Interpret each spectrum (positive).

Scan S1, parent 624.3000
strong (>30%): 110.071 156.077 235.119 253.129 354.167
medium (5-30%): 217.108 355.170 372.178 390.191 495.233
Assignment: Small ions: 156.077 C6H10N3O2+, 110.071 C5H8N3+. Commonly read as 110.071 (histidine immonium), though other structures fit. Observed at 0.3 min.

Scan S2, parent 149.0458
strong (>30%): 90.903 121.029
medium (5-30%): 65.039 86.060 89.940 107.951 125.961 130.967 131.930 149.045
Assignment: Tentative composition C6H5N4O+. Another ion of the same compound would help confirm this. Observed at 0.3 min.

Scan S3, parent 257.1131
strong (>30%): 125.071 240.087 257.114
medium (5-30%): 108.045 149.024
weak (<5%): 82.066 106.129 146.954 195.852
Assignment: Tentatively 1-(beta-Ribofuranosyl)-1,4-dihydronicotinamide, NC(=O)C1=CN(C2OC(CO)C(O)C2O)C=CC1 (C11H16N2O5, [M+H]+). Observed at 0.4 min.
Ranked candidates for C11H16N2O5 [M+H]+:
1-(beta-Ribofuranosyl)-1,4-dihydronicotinamide, NC(=O)C1=CN(C2OC(CO)C(O)C2O)C=CC1, p=58%
NC(=O)C1=CN(C2(O)COC(CO)C2O)C=CC1, p=3%
not listed, p=39%
Peaks:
82.066 C5H8N+
108.045 C6H6NO+
125.071 C6H9N2O+
149.024 C8H5O3+
240.087 C11H14NO5+
257.114 C11H17N2O5+ precursor

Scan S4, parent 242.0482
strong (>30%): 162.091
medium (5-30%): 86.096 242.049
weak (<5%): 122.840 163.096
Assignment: Tentative composition C10H12NO4S+. Observed at 0.5 min.
Peaks:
162.091 C10H12NO+
242.049 C10H12NO4S+ precursor

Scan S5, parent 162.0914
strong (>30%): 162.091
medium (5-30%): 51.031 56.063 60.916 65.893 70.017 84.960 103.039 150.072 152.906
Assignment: Tentative composition C10H12NO+. Observed at 0.5 min.

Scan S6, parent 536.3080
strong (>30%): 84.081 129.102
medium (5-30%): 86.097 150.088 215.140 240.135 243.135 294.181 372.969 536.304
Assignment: Likely formula C26H41N5O7 ([M+H]+, ion C26H42N5O7+). A better scan would help confirm this. Observed at 2.0 min.
Ranked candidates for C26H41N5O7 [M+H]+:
CCC(C)C(N)C(=O)NC(CCC(=O)O)C(=O)NC(CCCCN)C(=O)NC(Cc1ccccc1)C(=O)O (in silico), p=18%
not listed, p=82%
Peaks:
84.081 C5H10N+
86.097 C5H12N+
129.102 C6H13N2O+
150.088 C4H12N3O3+
215.140 C10H19N2O3+
240.135 C11H18N3O3+
243.135 C11H19N2O4+
294.181 C15H24N3O3+
536.304 C26H42N5O7+ precursor

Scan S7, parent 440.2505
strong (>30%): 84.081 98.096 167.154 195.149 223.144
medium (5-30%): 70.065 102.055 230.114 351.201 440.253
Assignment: Tentative composition C20H34N5O6+. Another ion of the same compound would help confirm this. Observed at 2.2 min.
Peaks:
70.065 C4H8N+
84.081 C5H10N+
98.096 C6H12N+
102.055 C4H8NO2+
167.154 C10H19N2+
195.149 C11H19N2O+
223.144 C12H19N2O2+
230.114 C9H16N3O4+
440.253 C20H34N5O6+ precursor

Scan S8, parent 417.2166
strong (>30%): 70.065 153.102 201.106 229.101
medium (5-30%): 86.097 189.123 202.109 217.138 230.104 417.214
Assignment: Likely formula C18H32N4O5S ([M+H]+, ion C18H33N4O5S+). Likely class: Polypeptides. Observed at 2.2 min.
Ranked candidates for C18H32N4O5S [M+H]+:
CSCCC(NC(=O)C1CCCN1)C(=O)NC(CC(C)C)C(=O)NCC(=O)O (in silico), p=12%
not listed, p=88%
Peaks:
70.065 C4H8N+
86.097 C5H12N+
153.102 C8H13N2O+
189.123 C8H17N2O3+
201.106 C9H17N2OS+
217.138 C10H21N2OS+
417.214 C18H33N4O5S+ precursor

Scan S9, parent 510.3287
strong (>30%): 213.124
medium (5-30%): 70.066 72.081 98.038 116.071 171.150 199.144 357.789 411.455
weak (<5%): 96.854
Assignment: Tentatively CC(C)C(N)C(=O)NC(C(=O)NC(C(=O)N1CCCC1C(=O)N1CCCC1C(=O)O)C(C)C)C(C)C or a related isomer (C25H43N5O6, [M+H]+). Likely class: Polypeptides. Observed at 2.5 min.
Ranked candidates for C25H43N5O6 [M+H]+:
CC(C)C(N)C(=O)NC(C(=O)NC(C(=O)N1CCCC1C(=O)N1CCCC1C(=O)O)C(C)C)C(C)C, p=63%
not listed, p=37%
Peaks:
70.066 C4H8N+
72.081 C4H10N+
116.071 C5H10NO2+
171.150 C9H19N2O+
199.144 C10H19N2O2+
213.124 C10H17N2O3+

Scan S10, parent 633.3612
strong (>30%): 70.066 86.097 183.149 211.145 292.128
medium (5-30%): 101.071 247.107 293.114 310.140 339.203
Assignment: Tentatively CCC(C)C(N)C(=O)N1CCCC1C(=O)NC(C(=O)NC(CCC(N)=O)C(=O)NC(Cc1ccc(O)cc1)C(=O)O)C(C)CC or a related isomer (C31H48N6O8, [M+H]+). Likely class: Polypeptides. Observed at 2.9 min.
Peaks:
70.066 C4H8N+
86.097 C5H12N+
101.071 C4H9N2O+
183.149 C10H19N2O+
211.145 C11H19N2O2+
247.107 C13H15N2O3+
292.128 C12H16N6O3+•
293.114 C14H17N2O5+
310.140 C14H20N3O5+

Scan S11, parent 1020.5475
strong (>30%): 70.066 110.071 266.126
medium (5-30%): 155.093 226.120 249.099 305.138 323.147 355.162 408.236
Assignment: Likely formula C45H73N13O14 ([M+H]+, ion C45H74N13O14+). Observed at 3.0 min.
Peaks:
70.066 C4H8N+
110.071 C5H8N3+
155.093 C6H11N4O+
226.120 C10H16N3O3+
249.099 C11H13N4O3+
266.126 C13H18N2O4+•
305.138 C15H19N3O4+•
323.147 C13H19N6O4+
408.236 C18H30N7O4+

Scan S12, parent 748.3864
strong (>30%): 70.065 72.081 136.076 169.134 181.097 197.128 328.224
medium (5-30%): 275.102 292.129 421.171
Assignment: Tentatively CC(C)CC(NC(=O)C(NC(=O)C1CCCN1C(=O)C(CCC(=O)O)NC(=O)C(CCC(N)=O)NC(=O)C(N)Cc1ccc(O)cc1)C(C)C)C(=O)O or a related isomer (C35H53N7O11, [M+H]+). Likely class: Carboxylic acids and derivatives. Observed at 3.0 min.
Ranked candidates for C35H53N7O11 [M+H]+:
CC(C)CC(NC(=O)C(NC(=O)C1CCCN1C(=O)C(CCC(=O)O)NC(=O)C(CCC(N)=O)NC(=O)C(N)Cc1ccc(O)cc1)C(C)C)C(=O)O, p=53%
not listed, p=47%
Peaks:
70.065 C4H8N+
72.081 C4H10N+
136.076 C8H10NO+
169.134 C9H17N2O+
181.097 C9H13N2O2+
197.128 C10H17N2O2+
275.102 C14H15N2O4+
292.129 C14H18N3O4+
328.224 C16H30N3O4+

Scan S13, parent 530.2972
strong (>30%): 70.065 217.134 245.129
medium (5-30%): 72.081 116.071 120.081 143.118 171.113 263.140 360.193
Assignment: Likely formula C27H39N5O6 ([M+H]+, ion C27H40N5O6+). Likely class: Polypeptides. Observed at 3.0 min.
Ranked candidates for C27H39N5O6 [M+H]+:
CC(NC(=O)C(N)C(C)C)C(=O)N1CCCC1C(=O)NC(Cc1ccccc1)C(=O)N1CCCC1C(=O)O, p=30%
not listed, p=70%
Peaks:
70.065 C4H8N+
72.081 C4H10N+
116.071 C5H10NO2+
120.081 C8H10N+
143.118 C7H15N2O+
171.113 C8H15N2O2+
217.134 C13H17N2O+
245.129 C14H17N2O2+
360.193 C19H26N3O4+

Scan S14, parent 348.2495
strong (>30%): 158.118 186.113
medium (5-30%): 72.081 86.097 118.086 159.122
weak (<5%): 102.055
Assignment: Likely formula C16H30N2O5 ([M+NH4]+, ion C16H34N3O5+). Observed at 3.0 min.
Peaks:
72.081 C4H10N+
86.097 C5H12N+
118.086 C5H12NO2+
158.118 C8H16NO2+
186.113 C9H16NO3+

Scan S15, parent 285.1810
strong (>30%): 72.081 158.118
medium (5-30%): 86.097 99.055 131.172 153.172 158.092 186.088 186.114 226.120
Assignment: Tentative composition C14H25N2O4+. Observed at 3.0 min.
Peaks:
72.081 C4H10N+
86.097 C5H12N+
99.055 C4H7N2O+
158.118 C8H16NO2+
186.114 C9H16NO3+
226.120 C12H18O4+•

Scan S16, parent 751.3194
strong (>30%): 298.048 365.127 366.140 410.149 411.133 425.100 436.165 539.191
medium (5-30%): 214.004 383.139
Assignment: No confident match or formula. Observed at 3.0 min.

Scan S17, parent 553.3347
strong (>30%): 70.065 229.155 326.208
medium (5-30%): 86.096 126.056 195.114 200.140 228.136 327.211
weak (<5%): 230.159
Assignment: Tentatively CCC(C)C(NC(=O)C(N)CC(N)=O)C(=O)N1CCCC1C(=O)N1CCCC1C(=O)NC(CC(C)C)C(=O)O or a related isomer (C26H44N6O7, [M+H]+). Likely class: Polypeptides. Observed at 3.0 min.
Ranked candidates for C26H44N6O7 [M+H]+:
CCC(C)C(NC(=O)C(N)CC(N)=O)C(=O)N1CCCC1C(=O)N1CCCC1C(=O)NC(CC(C)C)C(=O)O, p=30%
CCC(C)C(NC(=O)C1CCCN1C(=O)C1CCCN1C(=O)C(NC(=O)C(N)CC(N)=O)C(C)CC)C(=O)O (in silico), p=10%
not listed, p=60%
Peaks:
70.065 C4H8N+
86.096 C5H12N+
126.056 C6H8NO2+
200.140 C9H18N3O2+
229.155 C11H21N2O3+
326.208 C16H28N3O4+

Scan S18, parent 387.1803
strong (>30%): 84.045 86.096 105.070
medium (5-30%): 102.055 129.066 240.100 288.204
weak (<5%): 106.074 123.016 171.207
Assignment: Small ions: 129.066 C5H9N2O2+, 105.070 C8H9+, 102.055 C4H8NO2+, 86.096 C5H12N+, 84.045 C4H6NO+. Commonly read as 86.096 (leucine or isoleucine immonium), 84.045 (glutamate or glutamine fragment), though other structures fit. Observed at 3.1 min.

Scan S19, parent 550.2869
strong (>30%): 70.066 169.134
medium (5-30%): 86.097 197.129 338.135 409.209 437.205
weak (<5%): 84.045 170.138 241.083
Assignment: Likely formula C26H39N5O8 ([M+H]+, ion C26H40N5O8+). Observed at 3.2 min.
Peaks:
70.066 C4H8N+
84.045 C4H6NO+
86.097 C5H12N+
169.134 C9H17N2O+
197.129 C10H17N2O2+
241.083 C10H13N2O5+
338.135 C15H20N3O6+
409.209 C19H29N4O6+

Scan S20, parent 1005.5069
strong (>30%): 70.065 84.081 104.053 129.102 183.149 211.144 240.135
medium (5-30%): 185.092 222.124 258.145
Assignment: Small ions: 129.102 C6H13N2O+, 84.081 C5H10N+, 70.065 C4H8N+. Commonly read as 84.081 (lysine or pipecolate immonium), 70.065 (proline immonium), though other structures fit. Observed at 3.3 min.

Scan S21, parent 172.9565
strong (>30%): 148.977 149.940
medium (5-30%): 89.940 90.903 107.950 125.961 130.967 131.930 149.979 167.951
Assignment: Reads as inorganic or metal-containing ion. Observed at 3.6 min.

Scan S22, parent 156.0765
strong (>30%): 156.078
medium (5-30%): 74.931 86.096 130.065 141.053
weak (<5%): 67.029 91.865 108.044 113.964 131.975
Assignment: Tentative composition C6H10N3O2+. May be an in-source fragment. Observed at 3.7 min.

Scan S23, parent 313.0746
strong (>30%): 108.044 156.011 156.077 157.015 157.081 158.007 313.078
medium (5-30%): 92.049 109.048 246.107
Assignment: Small ions: 156.077 C6H10N3O2+, 108.044 C6H6NO+, 92.049 C6H6N+. Observed at 3.7 min.

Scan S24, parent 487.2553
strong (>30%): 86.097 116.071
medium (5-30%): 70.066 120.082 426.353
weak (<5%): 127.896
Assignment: Tentative composition C25H35N4O6+. Observed at 3.7 min.
Ranked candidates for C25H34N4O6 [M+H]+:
CC(C)CC(NC(=O)C(Cc1ccccc1)NC(=O)C1CCC(=O)N1)C(=O)N1CCCC1C(=O)O (in silico), p=14%
not listed, p=86%
Peaks:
70.066 C4H8N+
86.097 C5H12N+
116.071 C5H10NO2+
120.082 C8H10N+

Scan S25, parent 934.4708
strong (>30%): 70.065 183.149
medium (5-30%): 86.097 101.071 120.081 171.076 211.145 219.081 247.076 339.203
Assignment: Tentatively CCC(C)C(NC(=O)C1CCCN1C(=O)C(CCSC)NC(=O)C(N)CC(=O)O)C(=O)NC(CCC(N)=O)C(=O)NC(C)C(=O)NC(Cc1ccccc1)C(=O)NC(CC(C)C)C(=O)O or a related isomer (C43H67N9O12S, [M+H]+). Observed at 4.0 min.
Peaks:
70.065 C4H8N+
86.097 C5H12N+
101.071 C4H9N2O+
120.081 C8H10N+
171.076 C7H11N2O3+
183.149 C10H19N2O+

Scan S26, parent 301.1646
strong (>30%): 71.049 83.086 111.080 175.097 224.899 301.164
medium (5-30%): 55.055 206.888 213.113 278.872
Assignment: Tentative composition C15H25O6+. Observed at 4.1 min.
Peaks:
55.055 C4H7+
71.049 C4H7O+
83.086 C6H11+
111.080 C7H11O+
175.097 C8H15O4+
213.113 C11H17O4+
301.164 C15H25O6+ precursor

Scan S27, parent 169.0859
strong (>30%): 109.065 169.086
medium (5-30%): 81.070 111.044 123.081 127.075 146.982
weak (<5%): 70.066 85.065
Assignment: Neutral losses: C2H2O to 127.075, CH2O2 to 123.081, C2H4O2 to 109.065. Small ions: 123.081 C8H11O+, 111.044 C6H7O2+, 109.065 C7H9O+, 85.065 C5H9O+, 81.070 C6H9+. Observed at 4.2 min.

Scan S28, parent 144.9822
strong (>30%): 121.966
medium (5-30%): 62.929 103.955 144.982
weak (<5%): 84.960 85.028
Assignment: Reads as inorganic or metal-containing ion. Observed at 5.0 min.

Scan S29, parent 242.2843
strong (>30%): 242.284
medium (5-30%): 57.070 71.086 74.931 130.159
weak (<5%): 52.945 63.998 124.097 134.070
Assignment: Composition C16H36N+; not identified further. Likely class: Organonitrogen compounds. A better scan would help confirm this. Observed at 5.4 min.
Peaks:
57.070 C4H9+
71.086 C5H11+
130.159 C8H20N+
242.284 C16H36N+ precursor

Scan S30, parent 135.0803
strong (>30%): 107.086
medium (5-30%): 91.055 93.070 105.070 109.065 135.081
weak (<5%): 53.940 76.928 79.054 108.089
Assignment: Likely formula C9H10O ([M+H]+, ion C9H11O+). Observed at 5.5 min.
Ranked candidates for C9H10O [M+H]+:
3,4-Dimethylbenzaldehyde, Cc1ccc(C=O)cc1C, p=15%
2,4-Dimethylbenzaldehyde, Cc1ccc(C=O)c(C)c1, p=7%
3,5-Dimethylbenzaldehyde, Cc1cc(C)cc(C=O)c1, p=4%
not listed, p=74%
Peaks:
79.054 C6H7+
91.055 C7H7+
93.070 C7H9+
105.070 C8H9+
107.086 C8H11+
109.065 C7H9O+
135.081 C9H11O+ precursor

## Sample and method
Organism listed for the study: Bacteria
MS platform: Q Exactive
Strain: JB232
Data set: Cheese culture extracts 20190516
Tags: cheese, bacteria, siderophore
Accession: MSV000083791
